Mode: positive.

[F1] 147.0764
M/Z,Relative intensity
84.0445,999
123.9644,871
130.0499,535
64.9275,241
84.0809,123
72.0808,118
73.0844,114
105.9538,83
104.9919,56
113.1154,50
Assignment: [M+H]+ of C5H10N2O3, probably Glutamine, NC(=O)CCC(N)C(=O)O. The spectrum may be mixed. It comes off at 12.4 min. CE 40.
Peaks: 130.0499: C5H8NO3+ (loss of NH3); 84.0445: C4H6NO+ (loss of CH5NO2); 72.0808: C4H10N+ (loss of CHNO3)
Ranked candidates for C5H10N2O3 [M+H]+: Glutamine, NC(=O)CCC(N)C(=O)O 0.90; something else 0.10

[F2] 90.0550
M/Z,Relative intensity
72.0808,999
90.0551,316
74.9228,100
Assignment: Composition C3H8NO2+; not identified further. Much of the strong signal is not assigned to this ion. It comes off at 12.4 min. CE 40.

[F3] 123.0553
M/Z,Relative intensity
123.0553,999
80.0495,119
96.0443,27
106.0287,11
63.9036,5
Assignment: [M+H]+ of C6H6N2O; probably Nicotinamide, NC(=O)c1cccnc1 or a near isomer. It comes off at 12.4 min. CE 40.
Peaks: 123.0553: C6H7N2O+ (precursor); 106.0287: C6H4NO+ (loss of NH3); 96.0443: C5H6NO+ (loss of HCN); 80.0495: C5H6N+ (loss of HNCO)
Ranked candidates for C6H6N2O [M+H]+: Nicotinamide, NC(=O)c1cccnc1 0.46; something else 0.54

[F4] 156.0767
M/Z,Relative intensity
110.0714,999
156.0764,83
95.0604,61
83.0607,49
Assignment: [M+H]+ of C6H9N3O2, probably histidine, NC(Cc1c[nH]cn1)C(=O)O. It comes off at 12.4 min. CE 40.
Peaks: 156.0764: C6H10N3O2+ (precursor); 110.0714: C5H8N3+ histidine immonium; 95.0604: C5H7N2+ (loss of CH3NO2); 83.0607: C4H7N2+ from *Cc1c[nH]cn1
Ranked candidates for C6H9N3O2 [M+H]+: histidine, NC(Cc1c[nH]cn1)C(=O)O 0.75; something else 0.25

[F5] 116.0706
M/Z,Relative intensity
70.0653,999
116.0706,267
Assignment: Tentatively Proline, O=C(O)C1CCCN1 (C5H9NO2, [M+H]+). It comes off at 12.5 min. CE 40.
Peaks: 116.0706: C5H10NO2+ (precursor); 70.0653: C4H8N+ (loss of CH2O2)
Ranked candidates for C5H9NO2 [M+H]+: Proline, O=C(O)C1CCCN1 0.52; something else 0.48

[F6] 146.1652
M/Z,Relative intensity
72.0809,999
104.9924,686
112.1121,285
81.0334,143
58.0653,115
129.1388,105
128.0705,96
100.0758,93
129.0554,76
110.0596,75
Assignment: [M+H]+ of C7H19N3, probably spermidine, NCCCCNCCCN. Class: Organonitrogen compounds. This scan alone may not settle the call. The spectrum may be mixed. It comes off at 12.5 min. CE 40.
Peaks: 129.1388: C7H17N2+ (loss of NH3); 72.0809: C4H10N+ from *CCCCN; 58.0653: C3H8N+ (loss of C4H12N2)
Ranked candidates for C7H19N3 [M+H]+: spermidine, NCCCCNCCCN 0.88; something else 0.12

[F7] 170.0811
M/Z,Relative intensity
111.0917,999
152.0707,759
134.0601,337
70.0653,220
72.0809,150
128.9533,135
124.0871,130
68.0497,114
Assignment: Composition C8H12NO3+; not identified further. The spectrum may be mixed. It comes off at 12.5 min. CE 40.
Peaks: 152.0707: C8H10NO2+ (loss of H2O); 134.0601: C8H8NO+ (loss of 2 H2O); 72.0809: C4H10N+ (loss of C4H2O3); 70.0653: C4H8N+ (loss of C4H4O3); 68.0497: C4H6N+ (loss of C4H6O3)

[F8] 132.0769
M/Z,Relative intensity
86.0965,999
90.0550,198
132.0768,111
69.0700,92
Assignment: Composition C4H10N3O2+; not identified further. Much of the strong signal is not assigned to this ion. The spectrum may be mixed. It comes off at 12.5 min. CE 40.

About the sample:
Sample origin: Mus musculus
Instrument: Thermo Q Exactive Plus Orbitrap
Study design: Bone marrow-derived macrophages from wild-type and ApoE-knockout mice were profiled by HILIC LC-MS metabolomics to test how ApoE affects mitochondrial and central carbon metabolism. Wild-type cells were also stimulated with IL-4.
Treatment: untreated
Material: bone marrow-derived macrophages
Genotype: ApoE knockout
Sample: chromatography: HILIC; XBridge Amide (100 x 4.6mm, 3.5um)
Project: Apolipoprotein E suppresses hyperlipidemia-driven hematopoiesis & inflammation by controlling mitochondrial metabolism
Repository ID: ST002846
